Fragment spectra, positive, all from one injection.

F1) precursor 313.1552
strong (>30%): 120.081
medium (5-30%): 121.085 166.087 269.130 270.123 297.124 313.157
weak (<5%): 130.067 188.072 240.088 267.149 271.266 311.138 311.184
Tentatively Phe-Phe, NC(Cc1ccccc1)C(=O)NC(Cc1ccccc1)C(=O)O or a related isomer (C18H20N2O3, [M+H]+). Likely class: Carboxylic acids and derivatives. This scan alone may not settle the call. RT 184 s.
Assigned peaks: 120.081 C8H10N+; 166.087 C9H12NO2+; 188.072 C11H10NO2+; 297.124 C17H17N2O3+ loss of CH4; 313.157 C18H21N2O3+ precursor
Structure candidates for C18H20N2O3 [M+H]+, most likely first: Phe-Phe, NC(Cc1ccccc1)C(=O)NC(Cc1ccccc1)C(=O)O (0.52); none of these (0.48)

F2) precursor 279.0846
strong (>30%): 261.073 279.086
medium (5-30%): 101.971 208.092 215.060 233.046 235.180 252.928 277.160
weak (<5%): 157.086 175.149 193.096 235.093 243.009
Small ions: 157.086 C8H13O3+. RT 198 s.

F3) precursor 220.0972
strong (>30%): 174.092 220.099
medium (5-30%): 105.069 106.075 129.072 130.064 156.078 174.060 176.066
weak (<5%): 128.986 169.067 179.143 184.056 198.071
Mass differences fit CH2O2 to 174.092. Formula candidates: C12H14NO3+, score 0.60. The first would be C12H13NO3 as [M+H]+. If C12H14NO3+: assigned ions: 174.092 C11H12NO+, 130.064 C9H8N+. RT 190 s.

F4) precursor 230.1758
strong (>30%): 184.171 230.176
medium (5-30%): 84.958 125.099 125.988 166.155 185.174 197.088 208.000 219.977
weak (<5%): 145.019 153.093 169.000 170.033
The ion is C12H24NO3+. This scan alone may not settle the call. RT 181 s.

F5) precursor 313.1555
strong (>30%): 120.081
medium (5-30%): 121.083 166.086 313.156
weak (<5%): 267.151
[M+H]+ of C18H20N2O3; probably Phe-Phe, NC(Cc1ccccc1)C(=O)NC(Cc1ccccc1)C(=O)O or a near isomer. Likely class: Carboxylic acids and derivatives. RT 186 s.
Assigned peaks: 120.081 C8H10N+; 166.086 C9H12NO2+
Structure candidates for C18H20N2O3 [M+H]+, most likely first: Phe-Phe, NC(Cc1ccccc1)C(=O)NC(Cc1ccccc1)C(=O)O (0.84); none of these (0.16)

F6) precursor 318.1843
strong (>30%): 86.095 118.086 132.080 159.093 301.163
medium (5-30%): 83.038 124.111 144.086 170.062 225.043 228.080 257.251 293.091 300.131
Small ions: 118.086 C5H12NO2+. RT 197 s.

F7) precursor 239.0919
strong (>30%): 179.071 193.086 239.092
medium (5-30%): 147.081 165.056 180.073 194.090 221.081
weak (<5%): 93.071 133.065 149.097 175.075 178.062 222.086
Ion C12H15O5+, likely [M+H]+ of C12H14O5; structure open. RT 196 s.
Assigned peaks: 133.065 C9H9O+; 147.081 C10H11O+ loss of C2H4O4; 165.056 C9H9O3+ loss of C3H6O2; 179.071 C10H11O3+ loss of C2H4O2; 193.086 C11H13O3+ loss of CH2O2; 221.081 C12H13O4+ loss of H2O; 239.092 C12H15O5+ precursor
Structure candidates for C12H14O5 [M+H]+, most likely first: 3-carboxy-4-methyl-5-propylene-2-furanpropanoic acid, CC=Cc1oc(CCC(=O)O)c(C(=O)O)c1C (0.32); 3,4-dimethyl-5-carboxyethyl-2-furanacrylic acid, Cc1c(C=CC(=O)O)oc(CCC(=O)O)c1C (0.05); none of these (0.63)

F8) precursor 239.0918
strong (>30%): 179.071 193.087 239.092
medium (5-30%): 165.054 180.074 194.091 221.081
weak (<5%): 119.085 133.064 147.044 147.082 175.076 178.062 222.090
Ion C12H15O5+, likely [M+H]+ of C12H14O5; structure open. RT 198 s.
Assigned peaks: 147.044 C9H7O2+ loss of C3H8O3; 165.054 C9H9O3+ loss of C3H6O2; 175.076 C11H11O2+ loss of CH2O2 + H2O; 179.071 C10H11O3+ loss of C2H4O2; 193.087 C11H13O3+ loss of CH2O2; 221.081 C12H13O4+ loss of H2O; 239.092 C12H15O5+ precursor
Structure candidates for C12H14O5 [M+H]+, most likely first: 3-carboxy-4-methyl-5-propylene-2-furanpropanoic acid, CC=Cc1oc(CCC(=O)O)c(C(=O)O)c1C (0.32); 3,4-dimethyl-5-carboxyethyl-2-furanacrylic acid, Cc1c(C=CC(=O)O)oc(CCC(=O)O)c1C (0.05); none of these (0.63)

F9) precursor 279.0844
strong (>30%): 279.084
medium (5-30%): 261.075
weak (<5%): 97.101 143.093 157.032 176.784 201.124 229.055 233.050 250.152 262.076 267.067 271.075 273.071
Best ion formula, uncertain: C12H16NaO6+. RT 199 s.

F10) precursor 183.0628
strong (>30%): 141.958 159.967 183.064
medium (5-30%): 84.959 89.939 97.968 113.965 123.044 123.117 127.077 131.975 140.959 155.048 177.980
Reads as inorganic or metal-containing ion. This scan alone may not settle the call. RT 188 s.

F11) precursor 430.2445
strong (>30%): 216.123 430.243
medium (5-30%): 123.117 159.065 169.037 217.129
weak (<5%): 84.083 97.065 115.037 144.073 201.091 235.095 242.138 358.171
[M+H]+ of C21H35NO8, probably COC(=O)CCC(=O)OCCN1C(C)(C)CC(OC(=O)CCC(=O)OC)CC1(C)C. This scan alone may not settle the call. RT 202 s.
Assigned peaks: 97.065 C6H9O+; 123.117 C9H15+; 159.065 C7H11O4+ (piece *CCOC(=O)CCC(=O)OC); 201.091 C13H13O2+; 216.123 C10H18NO4+; 242.138 C12H20NO4+; 430.243 C21H36NO8+ precursor
Structure candidates for C21H35NO8 [M+H]+, most likely first: COC(=O)CCC(=O)OCCN1C(C)(C)CC(OC(=O)CCC(=O)OC)CC1(C)C (0.73); none of these (0.27)

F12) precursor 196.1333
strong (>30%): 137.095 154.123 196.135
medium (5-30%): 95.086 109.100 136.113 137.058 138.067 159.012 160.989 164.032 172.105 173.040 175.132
Mass differences fit C2H2O to 154.123, C2H4O2 to 136.113. Small ions: 154.123 C9H16NO+, 95.086 C7H11+. RT 192 s.

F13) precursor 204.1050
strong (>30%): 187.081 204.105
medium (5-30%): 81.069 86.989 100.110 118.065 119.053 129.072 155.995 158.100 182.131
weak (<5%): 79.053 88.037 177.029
The ion is C9H18NO2S+. This scan alone may not settle the call. RT 190 s.

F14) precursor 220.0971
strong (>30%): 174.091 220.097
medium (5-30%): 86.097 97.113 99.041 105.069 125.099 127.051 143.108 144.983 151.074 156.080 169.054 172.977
The ion is C12H14NO3+. RT 178 s.

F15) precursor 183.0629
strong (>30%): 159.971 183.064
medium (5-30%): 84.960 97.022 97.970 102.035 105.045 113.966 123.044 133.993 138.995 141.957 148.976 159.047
Small ions: 105.045 C6H5N2+. RT 191 s.

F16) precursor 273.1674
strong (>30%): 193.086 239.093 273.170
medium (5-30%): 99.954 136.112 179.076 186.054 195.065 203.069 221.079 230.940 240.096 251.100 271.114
Small ions: 136.112 C9H14N+. RT 196 s.

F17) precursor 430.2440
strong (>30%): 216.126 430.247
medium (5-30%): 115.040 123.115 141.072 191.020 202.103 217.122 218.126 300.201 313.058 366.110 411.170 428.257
Small ions: 115.040 C5H7O3+. RT 199 s.

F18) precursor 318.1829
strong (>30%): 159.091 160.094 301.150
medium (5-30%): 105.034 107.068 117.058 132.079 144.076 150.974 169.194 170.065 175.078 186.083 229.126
Best ion formula, uncertain: C17H24N3O3+. This scan alone may not settle the call. Much of the strong signal is not assigned to this ion. RT 194 s.

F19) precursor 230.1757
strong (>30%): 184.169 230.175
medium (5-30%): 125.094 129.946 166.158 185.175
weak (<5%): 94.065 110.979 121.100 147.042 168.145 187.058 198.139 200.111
Ion C12H24NO3+, likely [M+H]+ of C12H23NO3; structure open. This scan alone may not settle the call. RT 183 s.
Assigned peaks: 166.158 C11H20N+ loss of CH2O2 + H2O; 184.169 C11H22NO+ loss of CH2O2; 230.175 C12H24NO3+ precursor

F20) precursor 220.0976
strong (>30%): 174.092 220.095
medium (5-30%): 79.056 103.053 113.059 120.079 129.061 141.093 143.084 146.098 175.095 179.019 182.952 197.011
The ion is C12H14NO3+. This scan alone may not settle the call. RT 191 s.

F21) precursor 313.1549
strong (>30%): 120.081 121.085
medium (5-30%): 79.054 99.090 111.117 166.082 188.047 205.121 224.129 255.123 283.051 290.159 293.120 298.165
Tentatively Phe-Phe, NC(Cc1ccccc1)C(=O)NC(Cc1ccccc1)C(=O)O or a related isomer (C18H20N2O3, [M+H]+). RT 193 s.
Assigned peaks: 79.054 C6H7+; 111.117 C8H15+; 120.081 C8H10N+; 205.121 C13H17O2+
Structure candidates for C18H20N2O3 [M+H]+, most likely first: Phe-Phe, NC(Cc1ccccc1)C(=O)NC(Cc1ccccc1)C(=O)O (0.56); Cc1ccc(NC(=O)NC(Cc2ccccc2)C(=O)O)cc1C (0.11); Cc1cccc(NC(=O)NC(Cc2ccccc2)C(=O)O)c1C (0.07); none of these (0.26)

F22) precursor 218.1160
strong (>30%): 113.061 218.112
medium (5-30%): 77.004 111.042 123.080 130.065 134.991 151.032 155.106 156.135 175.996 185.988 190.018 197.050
Small ions: 130.065 C9H8N+. Often a marker: 130.065 (indole methylene); isomers are possible. RT 193 s.

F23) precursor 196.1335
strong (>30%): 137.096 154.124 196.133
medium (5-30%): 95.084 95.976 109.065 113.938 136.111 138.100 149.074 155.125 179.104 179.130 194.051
The ion is C11H18NO2+. RT 190 s.

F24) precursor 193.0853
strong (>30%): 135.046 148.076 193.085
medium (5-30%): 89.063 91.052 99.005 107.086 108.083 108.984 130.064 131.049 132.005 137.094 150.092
The ion is C11H13O3+. This scan alone may not settle the call. Much of the strong signal is not assigned to this ion. RT 201 s.

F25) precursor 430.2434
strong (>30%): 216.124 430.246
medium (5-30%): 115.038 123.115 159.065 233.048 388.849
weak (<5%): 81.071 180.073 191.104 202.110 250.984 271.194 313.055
Best ion formula, uncertain: C21H36NO8+. This scan alone may not settle the call. RT 200 s.
Assigned peaks: 115.038 C5H7O3+; 159.065 C7H11O4+; 216.124 C10H18NO4+; 430.246 C21H36NO8+ precursor

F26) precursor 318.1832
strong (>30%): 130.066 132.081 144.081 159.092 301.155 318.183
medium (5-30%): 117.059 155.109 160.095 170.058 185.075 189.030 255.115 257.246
Small ions: 144.081 C10H10N+, 132.081 C9H10N+. RT 196 s.

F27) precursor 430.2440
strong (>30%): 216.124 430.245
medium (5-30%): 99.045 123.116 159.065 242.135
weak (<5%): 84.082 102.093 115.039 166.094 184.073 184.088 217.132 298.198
Best ion formula, uncertain: C21H36NO8+. This scan alone may not settle the call. RT 201 s.
Assigned peaks: 99.045 C5H7O2+; 115.039 C5H7O3+; 159.065 C7H11O4+; 216.124 C10H18NO4+; 430.245 C21H36NO8+ precursor

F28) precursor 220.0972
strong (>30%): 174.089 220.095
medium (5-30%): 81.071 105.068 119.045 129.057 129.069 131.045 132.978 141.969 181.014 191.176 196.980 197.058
Unknown. RT 185 s.

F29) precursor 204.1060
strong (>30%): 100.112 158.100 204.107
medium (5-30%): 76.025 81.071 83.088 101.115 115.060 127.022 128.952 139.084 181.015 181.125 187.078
The ion is C9H18NO2S+. This scan alone may not settle the call. RT 192 s.

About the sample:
Organism: Homo sapiens
MS platform: maXis 4G
Study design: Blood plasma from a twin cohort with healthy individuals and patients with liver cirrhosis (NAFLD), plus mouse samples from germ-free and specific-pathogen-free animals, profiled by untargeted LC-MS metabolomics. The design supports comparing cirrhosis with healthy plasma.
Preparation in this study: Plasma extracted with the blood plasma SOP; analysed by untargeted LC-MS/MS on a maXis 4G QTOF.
Material: blood plasma
Clinical group: healthy
Title: Nobel twin study blood plasma
Keywords: blood, serum, twins, NAFLD, Cirrhosis
